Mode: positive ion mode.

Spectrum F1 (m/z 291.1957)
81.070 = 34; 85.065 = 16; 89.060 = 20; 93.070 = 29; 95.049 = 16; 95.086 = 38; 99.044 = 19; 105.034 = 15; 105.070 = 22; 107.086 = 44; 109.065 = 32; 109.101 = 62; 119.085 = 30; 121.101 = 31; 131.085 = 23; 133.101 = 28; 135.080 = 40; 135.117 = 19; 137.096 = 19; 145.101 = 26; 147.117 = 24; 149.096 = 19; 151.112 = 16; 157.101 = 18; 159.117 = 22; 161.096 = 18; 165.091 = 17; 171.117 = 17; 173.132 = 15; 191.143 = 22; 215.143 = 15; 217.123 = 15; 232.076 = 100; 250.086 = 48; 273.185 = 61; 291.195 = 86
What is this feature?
Composition C18H27O3+; not identified further. Confidence 1.00. tR 613 s.
Fragment ions: 81.070 C6H9+; 85.065 C5H9O+; 93.070 C7H9+; 95.049 C6H7O+; 95.086 C7H11+; 99.044 C5H7O2+; 105.034 C7H5O+; 105.070 C8H9+; 107.086 C8H11+; 109.065 C7H9O+; 109.101 C8H13+; 119.085 C9H11+; 131.085 C10H11+; 133.101 C10H13+; 135.080 C9H11O+; 135.117 C10H15+; 137.096 C9H13O+; 145.101 C11H13+; 147.117 C11H15+; 149.096 C10H13O+; 151.112 C10H15O+; 157.101 C12H13+; 159.117 C12H15+; 161.096 C11H13O+; 165.091 C10H13O2+; 171.117 C13H15+; 173.132 C13H17+; 191.143 C13H19O+; 215.143 C15H19O+ (C3H8O2 lost); 217.123 C14H17O2+ (C4H10O lost); 273.185 C18H25O2+ (H2O lost); 291.195 precursor

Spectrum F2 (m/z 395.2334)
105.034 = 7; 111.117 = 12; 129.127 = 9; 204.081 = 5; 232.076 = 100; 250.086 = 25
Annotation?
Composition C24H31N2O3+; not identified further. Much of the strong signal is not assigned to this ion. tR 613 s.

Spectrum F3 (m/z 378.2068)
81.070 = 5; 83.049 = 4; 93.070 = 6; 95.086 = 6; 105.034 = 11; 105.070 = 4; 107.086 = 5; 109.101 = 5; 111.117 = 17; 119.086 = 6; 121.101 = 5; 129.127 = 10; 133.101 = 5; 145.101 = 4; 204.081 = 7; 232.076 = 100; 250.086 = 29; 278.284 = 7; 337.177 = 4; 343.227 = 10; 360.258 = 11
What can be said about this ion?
Tentatively 5-Hydroxy-Octocrylen, CCC(CCC(C)O)COC(=O)C(C#N)=C(c1ccccc1)c1ccccc1 or a related isomer (C24H27NO3, [M+H]+). Likely class: Benzene and substituted derivatives. Confidence 0.58. tR 613 s.
Fragment ions: 81.070 C6H9+; 83.049 C5H7O+; 93.070 C7H9+; 95.086 C7H11+; 105.034 C7H5O+; 105.070 C8H9+; 107.086 C8H11+; 109.101 C8H13+; 111.117 C8H15+; 119.086 C9H11+; 129.127 C8H17O+; 133.101 C10H13+; 145.101 C11H13+; 204.081 C15H10N+; 232.076 C16H10NO+; 250.086 C16H12NO2+

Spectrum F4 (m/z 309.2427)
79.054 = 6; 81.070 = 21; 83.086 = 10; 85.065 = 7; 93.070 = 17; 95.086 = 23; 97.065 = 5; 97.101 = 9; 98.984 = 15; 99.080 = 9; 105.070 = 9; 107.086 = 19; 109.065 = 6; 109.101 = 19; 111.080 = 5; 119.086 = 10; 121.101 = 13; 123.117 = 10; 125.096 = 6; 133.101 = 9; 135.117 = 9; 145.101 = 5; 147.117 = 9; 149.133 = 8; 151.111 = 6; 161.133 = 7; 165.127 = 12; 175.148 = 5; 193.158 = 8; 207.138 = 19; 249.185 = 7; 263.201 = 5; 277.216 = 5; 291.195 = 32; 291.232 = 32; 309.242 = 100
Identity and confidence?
Composition C19H33O3+; not identified further. Confidence 0.99. tR 614 s.
Fragment ions: 79.054 C6H7+; 81.070 C6H9+; 83.086 C6H11+; 85.065 C5H9O+; 93.070 C7H9+; 95.086 C7H11+; 97.065 C6H9O+; 97.101 C7H13+; 99.080 C6H11O+; 105.070 C8H9+; 107.086 C8H11+; 109.065 C7H9O+; 109.101 C8H13+; 111.080 C7H11O+; 119.086 C9H11+; 123.117 C9H15+; 125.096 C8H13O+; 133.101 C10H13+; 135.117 C10H15+; 145.101 C11H13+; 147.117 C11H15+; 149.133 C11H17+; 151.111 C10H15O+; 161.133 C12H17+; 165.127 C11H17O+; 175.148 C13H19+; 193.158 C13H21O+; 207.138 C13H19O2+; 249.185 C16H25O2+ (C3H8O lost); 263.201 C17H27O2+ (C2H6O lost); 277.216 C18H29O2+ (CH4O lost); 291.232 C19H31O2+ (H2O lost); 309.242 precursor

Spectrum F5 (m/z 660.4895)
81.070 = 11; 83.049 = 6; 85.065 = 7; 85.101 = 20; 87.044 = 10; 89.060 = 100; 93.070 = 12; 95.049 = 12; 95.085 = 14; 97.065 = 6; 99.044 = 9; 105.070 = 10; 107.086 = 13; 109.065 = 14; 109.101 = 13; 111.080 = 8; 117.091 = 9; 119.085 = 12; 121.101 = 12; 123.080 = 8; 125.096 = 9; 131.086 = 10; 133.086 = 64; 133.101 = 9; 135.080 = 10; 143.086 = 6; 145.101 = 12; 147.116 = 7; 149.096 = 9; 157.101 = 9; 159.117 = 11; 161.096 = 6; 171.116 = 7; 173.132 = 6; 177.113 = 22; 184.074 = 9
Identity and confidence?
Tentatively CCCCCCCCCCOCCOCCOCCOCCOCCOCCOCCOCCOCCOCCOCCO or a related isomer (C32H66O12, [M+NH4]+). Likely class: Organooxygen compounds. Confidence 0.51. tR 618 s.
Candidates for C32H66O12 [M+NH4]+, with the chance of each: CCCCCCCCCCOCCOCCOCCOCCOCCOCCOCCOCCOCCOCCOCCO: 37%; other: 63%
Fragment ions: 81.070 C6H9+; 83.049 C5H7O+; 85.065 C5H9O+; 85.101 C6H13+; 87.044 C4H7O2+; 89.060 C4H9O2+; 93.070 C7H9+; 95.049 C6H7O+; 95.085 C7H11+; 97.065 C6H9O+; 99.044 C5H7O2+; 105.070 C8H9+; 107.086 C8H11+; 109.065 C7H9O+; 109.101 C8H13+; 111.080 C7H11O+; 117.091 C6H13O2+; 119.085 C9H11+; 123.080 C8H11O+; 125.096 C8H13O+; 131.086 C10H11+; 133.086 C6H13O3+; 133.101 C10H13+; 135.080 C9H11O+; 143.086 C11H11+; 145.101 C11H13+; 147.116 C11H15+; 149.096 C10H13O+; 157.101 C12H13+; 159.117 C12H15+; 161.096 C11H13O+; 171.116 C13H15+; 173.132 C13H17+; 177.113 C8H17O4+

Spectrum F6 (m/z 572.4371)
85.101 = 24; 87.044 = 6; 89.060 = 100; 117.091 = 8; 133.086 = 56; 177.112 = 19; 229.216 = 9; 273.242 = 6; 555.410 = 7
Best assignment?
Tentatively CCCCCCCCCCOCCOCCOCCOCCOCCOCCOCCOCCOCCO or a related isomer (C28H58O10, [M+NH4]+). Likely class: Organooxygen compounds. Confidence 0.52. tR 618 s.
Candidates for C28H58O10 [M+NH4]+, with the chance of each: CCCCCCCCCCOCCOCCOCCOCCOCCOCCOCCOCCOCCO: 52%; CC(C)CCCCCCCOCCOCCOCCOCCOCCOCCOCCOCCOCCO: 4%; other: 44%
Fragment ions: 85.101 C6H13+; 87.044 C4H7O2+; 89.060 C4H9O2+; 117.091 C6H13O2+; 133.086 C6H13O3+; 177.112 C8H17O4+; 229.216 C14H29O2+; 273.242 C16H33O3+; 555.410 C28H59O10+ (NH3 lost)

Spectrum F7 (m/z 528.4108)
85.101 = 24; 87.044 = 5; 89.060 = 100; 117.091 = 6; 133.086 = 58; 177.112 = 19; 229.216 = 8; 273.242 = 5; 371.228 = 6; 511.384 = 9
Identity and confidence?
Tentatively CCCCCCCCCCOCCOCCOCCOCCOCCOCCOCCOCCO or a related isomer (C26H54O9, [M+NH4]+). Likely class: Organooxygen compounds. Confidence 0.70. tR 619 s.
Candidates for C26H54O9 [M+NH4]+, with the chance of each: CCCCCCCCCCOCCOCCOCCOCCOCCOCCOCCOCCO: 70%; other: 30%
Fragment ions: 85.101 C6H13+; 87.044 C4H7O2+; 89.060 C4H9O2+; 117.091 C6H13O2+; 133.086 C6H13O3+; 177.112 C8H17O4+; 229.216 C14H29O2+; 273.242 C16H33O3+; 371.228 C16H35O9+; 511.384 C26H55O9+ (NH3 lost)

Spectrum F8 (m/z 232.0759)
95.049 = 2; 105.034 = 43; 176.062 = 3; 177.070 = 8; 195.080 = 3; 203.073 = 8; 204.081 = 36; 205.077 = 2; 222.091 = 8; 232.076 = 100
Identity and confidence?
[M+H-H2O]+ of C16H11NO2, probably 2-Cyano-3,3-diphenylacrylic acid, N#CC(C(=O)O)=C(c1ccccc1)c1ccccc1. Likely class: Benzene and substituted derivatives. Confidence 0.80. tR 619 s.
Candidates for C16H11NO2 [M+H-H2O]+, with the chance of each: 2-Cyano-3,3-diphenylacrylic acid, N#CC(C(=O)O)=C(c1ccccc1)c1ccccc1: 80%; other: 20%
Fragment ions: 105.034 C7H5O+; 177.070 C14H9+ (C2HNO lost); 203.073 C15H9N+•; 204.081 C15H10N+ (CO lost); 232.076 precursor

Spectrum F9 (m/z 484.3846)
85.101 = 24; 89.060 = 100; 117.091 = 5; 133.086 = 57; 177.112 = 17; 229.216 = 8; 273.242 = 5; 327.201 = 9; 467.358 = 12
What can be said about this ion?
Tentatively CCCCCCCCCCOCCOCCOCCOCCOCCOCCOCCO or a related isomer (C24H50O8, [M+NH4]+). Likely class: Organooxygen compounds. Confidence 0.66. tR 620 s.
Candidates for C24H50O8 [M+NH4]+, with the chance of each: CCCCCCCCCCOCCOCCOCCOCCOCCOCCOCCO: 66%; other: 34%
Fragment ions: 85.101 C6H13+; 89.060 C4H9O2+; 117.091 C6H13O2+; 133.086 C6H13O3+; 177.112 C8H17O4+; 229.216 C14H29O2+; 327.201 C14H31O8+; 467.358 C24H51O8+ (NH3 lost)

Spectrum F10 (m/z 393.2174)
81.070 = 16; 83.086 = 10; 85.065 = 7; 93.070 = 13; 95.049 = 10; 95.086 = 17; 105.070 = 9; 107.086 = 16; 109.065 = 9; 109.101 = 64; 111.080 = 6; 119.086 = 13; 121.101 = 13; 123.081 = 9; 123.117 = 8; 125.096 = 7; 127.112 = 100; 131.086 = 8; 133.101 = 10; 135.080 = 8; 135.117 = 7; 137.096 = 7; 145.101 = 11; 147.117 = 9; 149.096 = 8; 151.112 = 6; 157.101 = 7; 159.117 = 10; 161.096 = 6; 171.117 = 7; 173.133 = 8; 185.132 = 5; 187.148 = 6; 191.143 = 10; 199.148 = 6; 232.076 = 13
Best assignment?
Candidate ion formulas, none certain: C24H29N2O3+, score 0.81. Top candidate: [M+H]+ of C24H28N2O3. Assuming C24H29N2O3+: main product ions: 232.076 C16H10NO+, 199.148 C15H19+, 191.143 C13H19O+, 187.148 C14H19+, 185.132 C14H17+, 173.133 C13H17+, 171.117 C13H15+, 161.096 C11H13O+, 159.117 C12H15+, 157.101 C12H13+, 151.112 C10H15O+, 149.096 C10H13O+, 147.117 C11H15+, 145.101 C11H13+, 137.096 C9H13O+, 135.117 C10H15+, 135.080 C9H11O+, 133.101 C10H13+, 131.086 C10H11+, 127.112 C8H15O+, 125.096 C8H13O+, 123.117 C9H15+, 123.081 C8H11O+, 119.086 C9H11+, 111.080 C7H11O+, 109.101 C8H13+, 109.065 C7H9O+, 107.086 C8H11+, 105.070 C8H9+, 95.086 C7H11+, 95.049 C6H7O+, 93.070 C7H9+, 85.065 C5H9O+, 83.086 C6H11+, 81.070 C6H9+. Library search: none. tR 622 s.

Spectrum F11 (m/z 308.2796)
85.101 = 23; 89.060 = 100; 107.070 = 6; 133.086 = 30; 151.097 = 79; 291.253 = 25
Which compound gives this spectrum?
Tentatively 2-[2-(2-decoxyethoxy)ethoxy]ethanol, CCCCCCCCCCOCCOCCOCCO or a related isomer (C16H34O4, [M+NH4]+). Likely class: Organooxygen compounds. Confidence 0.56. tR 623 s.
Candidates for C16H34O4 [M+NH4]+, with the chance of each: 2-[2-(2-decoxyethoxy)ethoxy]ethanol, CCCCCCCCCCOCCOCCOCCO: 56%; 2-[2-[2-(8-methylnonoxy)ethoxy]ethoxy]ethanol, CC(C)CCCCCCCOCCOCCOCCO: 11%; other: 33%
Fragment ions: 85.101 C6H13+; 107.070 C4H11O3+; 151.097 C6H15O4+; 291.253 C16H35O4+ (NH3 lost)

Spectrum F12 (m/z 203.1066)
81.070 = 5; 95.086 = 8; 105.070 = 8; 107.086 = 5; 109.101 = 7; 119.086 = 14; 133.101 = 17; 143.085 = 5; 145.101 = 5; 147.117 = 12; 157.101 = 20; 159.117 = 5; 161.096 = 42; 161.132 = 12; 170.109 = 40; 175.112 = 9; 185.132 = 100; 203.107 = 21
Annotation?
Composition C13H15O2+; not identified further. tR 624 s.

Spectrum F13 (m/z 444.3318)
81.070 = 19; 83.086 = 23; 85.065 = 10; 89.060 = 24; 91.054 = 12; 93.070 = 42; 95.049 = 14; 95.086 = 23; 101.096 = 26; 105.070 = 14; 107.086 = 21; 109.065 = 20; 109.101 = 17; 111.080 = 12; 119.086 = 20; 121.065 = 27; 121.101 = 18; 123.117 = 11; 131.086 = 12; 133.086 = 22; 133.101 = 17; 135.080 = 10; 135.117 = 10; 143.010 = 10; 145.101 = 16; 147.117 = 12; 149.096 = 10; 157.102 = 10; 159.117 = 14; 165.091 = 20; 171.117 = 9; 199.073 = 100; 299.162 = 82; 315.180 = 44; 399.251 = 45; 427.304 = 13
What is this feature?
Composition C24H46NO6+; not identified further. Confidence 0.99. tR 627 s.
Fragment ions: 81.070 C6H9+; 83.086 C6H11+; 85.065 C5H9O+; 91.054 C7H7+; 93.070 C7H9+; 95.049 C6H7O+; 95.086 C7H11+; 101.096 C6H13O+; 105.070 C8H9+; 107.086 C8H11+; 109.065 C7H9O+; 109.101 C8H13+; 111.080 C7H11O+; 119.086 C9H11+; 121.065 C8H9O+; 123.117 C9H15+; 131.086 C10H11+; 133.101 C10H13+; 135.080 C9H11O+; 135.117 C10H15+; 145.101 C11H13+; 147.117 C11H15+; 149.096 C10H13O+; 157.102 C12H13+; 159.117 C12H15+; 165.091 C10H13O2+; 171.117 C13H15+; 315.180 C16H27O6+

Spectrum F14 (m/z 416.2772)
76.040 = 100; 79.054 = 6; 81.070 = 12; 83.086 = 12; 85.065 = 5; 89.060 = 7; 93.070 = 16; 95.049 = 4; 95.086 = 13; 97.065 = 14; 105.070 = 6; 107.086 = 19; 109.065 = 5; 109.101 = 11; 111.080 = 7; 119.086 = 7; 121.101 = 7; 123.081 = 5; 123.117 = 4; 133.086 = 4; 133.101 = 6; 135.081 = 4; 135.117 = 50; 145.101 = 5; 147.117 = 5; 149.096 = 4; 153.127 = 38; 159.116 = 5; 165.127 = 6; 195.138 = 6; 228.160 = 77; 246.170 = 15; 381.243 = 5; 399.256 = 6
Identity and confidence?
Ion formula probably C18H43NO7P+. This scan alone may not settle the call. Confidence 0.88. tR 628 s.
Fragment ions: 79.054 C6H7+; 81.070 C6H9+; 83.086 C6H11+; 85.065 C5H9O+; 89.060 C4H9O2+; 93.070 C7H9+; 95.049 C6H7O+; 95.086 C7H11+; 97.065 C6H9O+; 105.070 C8H9+; 107.086 C8H11+; 109.065 C7H9O+; 109.101 C8H13+; 111.080 C7H11O+; 119.086 C9H11+; 123.081 C8H11O+; 123.117 C9H15+; 133.086 C6H13O3+; 133.101 C10H13+; 135.081 C9H11O+; 135.117 C10H15+; 145.101 C11H13+; 147.117 C11H15+; 149.096 C10H13O+; 153.127 C10H17O+; 159.116 C12H15+; 165.127 C11H17O+; 195.138 C12H19O2+; 228.160 C12H22NO3+

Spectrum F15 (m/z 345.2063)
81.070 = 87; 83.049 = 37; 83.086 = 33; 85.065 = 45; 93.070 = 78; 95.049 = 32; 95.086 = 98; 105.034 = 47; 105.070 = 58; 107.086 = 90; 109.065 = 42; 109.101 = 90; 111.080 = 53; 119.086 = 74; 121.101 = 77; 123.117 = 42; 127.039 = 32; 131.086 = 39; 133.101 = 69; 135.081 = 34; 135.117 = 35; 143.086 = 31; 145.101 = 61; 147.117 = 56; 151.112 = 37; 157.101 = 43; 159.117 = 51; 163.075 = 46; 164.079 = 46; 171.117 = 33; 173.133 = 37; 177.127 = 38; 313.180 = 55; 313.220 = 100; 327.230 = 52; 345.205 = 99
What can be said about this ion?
Composition C21H29O4+; not identified further. Confidence 1.00. tR 629 s.
Fragment ions: 81.070 C6H9+; 83.049 C5H7O+; 83.086 C6H11+; 85.065 C5H9O+; 93.070 C7H9+; 95.049 C6H7O+; 95.086 C7H11+; 105.034 C7H5O+; 105.070 C8H9+; 107.086 C8H11+; 109.065 C7H9O+; 109.101 C8H13+; 111.080 C7H11O+; 119.086 C9H11+; 123.117 C9H15+; 127.039 C6H7O3+; 131.086 C10H11+; 133.101 C10H13+; 135.081 C9H11O+; 135.117 C10H15+; 143.086 C11H11+; 145.101 C11H13+; 147.117 C11H15+; 151.112 C10H15O+; 157.101 C12H13+; 159.117 C12H15+; 163.075 C10H11O2+; 171.117 C13H15+; 173.133 C13H17+; 177.127 C12H17O+; 313.180 C20H25O3+ (CH4O lost); 345.205 precursor

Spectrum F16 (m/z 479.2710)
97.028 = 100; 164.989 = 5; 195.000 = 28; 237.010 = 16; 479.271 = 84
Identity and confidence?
Low-mass fragments fit 97.028 C5H5O2+. Candidate ion formulas, none certain: C30H40O3P+, score 0.35; C20H39N4O9+, score 0.22. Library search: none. tR 629 s.

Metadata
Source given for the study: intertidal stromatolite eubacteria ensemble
Acquired on: Q Exactive
Method: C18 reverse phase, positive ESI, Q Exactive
Site: S10
Material: pool water (dissolved organic matter)
Setting: stromatolite barrage pool
Title: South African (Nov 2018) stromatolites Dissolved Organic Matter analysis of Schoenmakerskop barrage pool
